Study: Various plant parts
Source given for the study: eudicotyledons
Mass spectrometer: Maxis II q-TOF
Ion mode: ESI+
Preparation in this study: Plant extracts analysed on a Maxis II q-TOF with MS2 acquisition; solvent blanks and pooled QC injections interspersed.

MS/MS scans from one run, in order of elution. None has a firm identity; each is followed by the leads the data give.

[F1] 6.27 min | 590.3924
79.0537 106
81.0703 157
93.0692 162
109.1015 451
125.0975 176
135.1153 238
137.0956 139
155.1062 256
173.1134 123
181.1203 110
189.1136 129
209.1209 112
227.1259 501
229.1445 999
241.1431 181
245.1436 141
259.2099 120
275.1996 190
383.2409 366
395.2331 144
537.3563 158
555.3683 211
By mass alone: 125.0975 C8H13O+, 109.1015 C8H13+, 81.0703 C6H9+.

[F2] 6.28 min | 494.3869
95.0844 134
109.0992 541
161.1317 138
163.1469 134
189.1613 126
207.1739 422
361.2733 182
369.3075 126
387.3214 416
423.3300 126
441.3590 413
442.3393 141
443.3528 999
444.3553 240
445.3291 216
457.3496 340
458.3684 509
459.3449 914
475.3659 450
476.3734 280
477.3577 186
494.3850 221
Precursor loses 2 H2O to 458.3684.

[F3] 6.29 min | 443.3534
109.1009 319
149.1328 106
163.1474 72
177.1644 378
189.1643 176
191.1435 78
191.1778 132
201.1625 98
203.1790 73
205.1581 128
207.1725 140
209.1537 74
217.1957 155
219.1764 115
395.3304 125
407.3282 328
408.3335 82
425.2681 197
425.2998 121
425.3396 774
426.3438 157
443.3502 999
By mass alone: 109.1009 C8H13+.

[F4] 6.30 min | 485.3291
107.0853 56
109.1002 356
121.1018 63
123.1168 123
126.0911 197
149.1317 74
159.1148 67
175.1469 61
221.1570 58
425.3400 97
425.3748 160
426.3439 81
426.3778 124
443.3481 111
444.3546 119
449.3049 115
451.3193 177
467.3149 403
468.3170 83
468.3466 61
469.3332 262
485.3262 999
Tentative composition C30H45O5+.

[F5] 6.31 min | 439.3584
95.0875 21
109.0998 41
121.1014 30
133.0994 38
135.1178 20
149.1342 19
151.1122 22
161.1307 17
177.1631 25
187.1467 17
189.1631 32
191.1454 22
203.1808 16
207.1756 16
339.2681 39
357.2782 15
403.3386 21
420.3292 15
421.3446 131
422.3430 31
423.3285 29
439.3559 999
Ion formula C30H47O2+; adduct and structure open. A better scan would help confirm this.

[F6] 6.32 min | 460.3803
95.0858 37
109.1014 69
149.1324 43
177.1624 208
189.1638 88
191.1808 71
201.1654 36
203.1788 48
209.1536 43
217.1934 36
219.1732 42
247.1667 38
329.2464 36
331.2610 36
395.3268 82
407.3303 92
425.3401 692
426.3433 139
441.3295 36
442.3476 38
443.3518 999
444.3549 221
Tentative composition C29H50NO3+. Another ion of the same compound would help confirm this.

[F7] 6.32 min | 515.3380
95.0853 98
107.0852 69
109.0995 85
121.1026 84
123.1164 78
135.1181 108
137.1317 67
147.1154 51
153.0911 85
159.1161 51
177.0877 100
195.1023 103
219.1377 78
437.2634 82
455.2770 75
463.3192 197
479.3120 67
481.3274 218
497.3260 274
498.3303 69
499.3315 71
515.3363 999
Tentative composition C31H47O6+. Another ion of the same compound would help confirm this.

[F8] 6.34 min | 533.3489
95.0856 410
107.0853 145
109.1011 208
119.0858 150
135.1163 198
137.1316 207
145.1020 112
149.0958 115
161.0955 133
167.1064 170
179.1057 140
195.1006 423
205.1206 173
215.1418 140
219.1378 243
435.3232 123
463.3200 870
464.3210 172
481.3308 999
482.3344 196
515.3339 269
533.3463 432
Ion formula C31H49O7+; adduct and structure open.

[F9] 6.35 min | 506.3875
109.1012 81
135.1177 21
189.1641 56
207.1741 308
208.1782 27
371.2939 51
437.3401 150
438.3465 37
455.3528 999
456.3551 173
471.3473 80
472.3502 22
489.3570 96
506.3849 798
C30H52NO5+; most likely C30H48O5 as [M+NH4]+. No structure assigned.

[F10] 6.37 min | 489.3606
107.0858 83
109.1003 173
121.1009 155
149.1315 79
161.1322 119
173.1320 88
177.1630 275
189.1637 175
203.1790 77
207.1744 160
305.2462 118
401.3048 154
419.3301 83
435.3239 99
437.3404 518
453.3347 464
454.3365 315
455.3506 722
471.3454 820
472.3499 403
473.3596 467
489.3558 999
Tentative composition C30H49O5+. A better scan would help confirm this.

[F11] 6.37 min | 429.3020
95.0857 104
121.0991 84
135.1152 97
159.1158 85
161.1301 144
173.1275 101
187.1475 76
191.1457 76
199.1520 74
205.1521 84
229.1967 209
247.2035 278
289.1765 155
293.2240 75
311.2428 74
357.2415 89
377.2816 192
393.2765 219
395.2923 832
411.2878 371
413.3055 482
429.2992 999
By mass alone: 95.0857 C7H11+.

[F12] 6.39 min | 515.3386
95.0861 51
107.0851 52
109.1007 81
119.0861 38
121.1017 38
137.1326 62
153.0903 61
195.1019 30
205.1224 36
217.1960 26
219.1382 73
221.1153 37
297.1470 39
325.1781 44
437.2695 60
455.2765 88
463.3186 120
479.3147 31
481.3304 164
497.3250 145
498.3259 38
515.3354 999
Tentative composition C31H47O6+. Another ion of the same compound would help confirm this.
Fragment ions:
  95.0861: C7H11+
  107.0851: C8H11+
  109.1007: C8H13+
  119.0861: C9H11+
  137.1326: C10H17+
  195.1019: C11H15O3+
  205.1224: C13H17O2+
  217.1960: C16H25+
  219.1382: C14H19O2+
  437.2695: C28H37O4+ (loss of C3H10O2)
  479.3147: C31H43O4+ (loss of 2 H2O)
  497.3250: C31H45O5+ (loss of H2O)
  515.3354: C31H47O6+ (precursor)

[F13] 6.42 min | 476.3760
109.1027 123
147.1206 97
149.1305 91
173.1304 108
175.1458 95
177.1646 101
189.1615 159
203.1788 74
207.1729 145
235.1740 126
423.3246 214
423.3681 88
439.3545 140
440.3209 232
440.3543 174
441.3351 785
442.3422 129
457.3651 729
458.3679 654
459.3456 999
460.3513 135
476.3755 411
C29H50NO4+; most likely C29H46O4 as [M+NH4]+. No structure assigned.

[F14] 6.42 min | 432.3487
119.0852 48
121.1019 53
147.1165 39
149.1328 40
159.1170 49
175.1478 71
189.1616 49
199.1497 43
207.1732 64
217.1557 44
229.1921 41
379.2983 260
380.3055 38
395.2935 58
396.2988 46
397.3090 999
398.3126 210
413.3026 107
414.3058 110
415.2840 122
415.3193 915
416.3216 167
Ion formula C27H46NO3+; adduct and structure open. Another ion of the same compound would help confirm this.

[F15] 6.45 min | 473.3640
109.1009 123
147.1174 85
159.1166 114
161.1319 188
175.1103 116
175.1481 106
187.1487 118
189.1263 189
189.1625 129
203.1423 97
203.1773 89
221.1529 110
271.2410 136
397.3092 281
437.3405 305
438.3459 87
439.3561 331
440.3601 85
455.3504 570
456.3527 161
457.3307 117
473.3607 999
Tentative composition C30H49O4+. A better scan would help confirm this.

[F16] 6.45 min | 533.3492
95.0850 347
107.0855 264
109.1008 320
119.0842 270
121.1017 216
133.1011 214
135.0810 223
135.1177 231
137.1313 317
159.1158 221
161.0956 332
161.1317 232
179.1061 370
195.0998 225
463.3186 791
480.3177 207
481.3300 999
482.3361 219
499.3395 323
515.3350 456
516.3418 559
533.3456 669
Ion formula C31H49O7+; adduct and structure open. Another ion of the same compound would help confirm this.

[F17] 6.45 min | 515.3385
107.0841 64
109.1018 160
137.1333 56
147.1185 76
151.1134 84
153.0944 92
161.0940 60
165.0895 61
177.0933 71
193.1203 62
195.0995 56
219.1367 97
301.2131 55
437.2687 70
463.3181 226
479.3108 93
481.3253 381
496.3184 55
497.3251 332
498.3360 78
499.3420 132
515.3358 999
Ion formula C31H47O6+; adduct and structure open. May be an in-source fragment.

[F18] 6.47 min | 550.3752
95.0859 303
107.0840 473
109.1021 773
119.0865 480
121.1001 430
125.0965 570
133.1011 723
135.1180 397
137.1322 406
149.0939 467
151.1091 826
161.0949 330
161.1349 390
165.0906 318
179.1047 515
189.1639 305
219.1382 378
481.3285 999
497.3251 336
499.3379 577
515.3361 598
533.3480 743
C31H52NO7+; most likely C31H48O7 as [M+NH4]+. No structure assigned.

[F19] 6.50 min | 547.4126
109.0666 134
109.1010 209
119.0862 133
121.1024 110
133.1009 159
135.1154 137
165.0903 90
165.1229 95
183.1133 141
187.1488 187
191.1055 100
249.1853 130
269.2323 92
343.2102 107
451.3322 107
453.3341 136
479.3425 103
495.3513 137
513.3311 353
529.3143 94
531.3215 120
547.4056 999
By mass alone: 165.1229 C6H17N2O3+, 119.0862 C9H11+, 109.1010 C8H13+.

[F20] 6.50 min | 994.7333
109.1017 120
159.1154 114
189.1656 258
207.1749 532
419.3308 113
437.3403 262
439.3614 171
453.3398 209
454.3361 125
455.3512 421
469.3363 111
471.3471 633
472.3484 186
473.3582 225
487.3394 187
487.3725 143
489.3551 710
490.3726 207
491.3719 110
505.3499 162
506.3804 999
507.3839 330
By mass alone: 109.1017 C8H13+.

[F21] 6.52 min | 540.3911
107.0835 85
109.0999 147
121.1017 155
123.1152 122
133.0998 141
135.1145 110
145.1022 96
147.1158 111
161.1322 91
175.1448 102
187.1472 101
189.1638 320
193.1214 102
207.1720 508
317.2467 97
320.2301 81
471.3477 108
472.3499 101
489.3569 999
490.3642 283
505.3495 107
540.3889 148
Ion formula C30H54NO7+; adduct and structure open. A better scan would help confirm this.

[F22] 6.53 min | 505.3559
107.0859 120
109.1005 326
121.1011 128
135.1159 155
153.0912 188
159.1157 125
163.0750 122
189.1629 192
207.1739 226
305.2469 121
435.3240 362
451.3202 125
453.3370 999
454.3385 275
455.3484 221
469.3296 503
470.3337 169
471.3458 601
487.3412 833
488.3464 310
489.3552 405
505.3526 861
Tentative composition C30H49O6+. Another ion of the same compound would help confirm this.
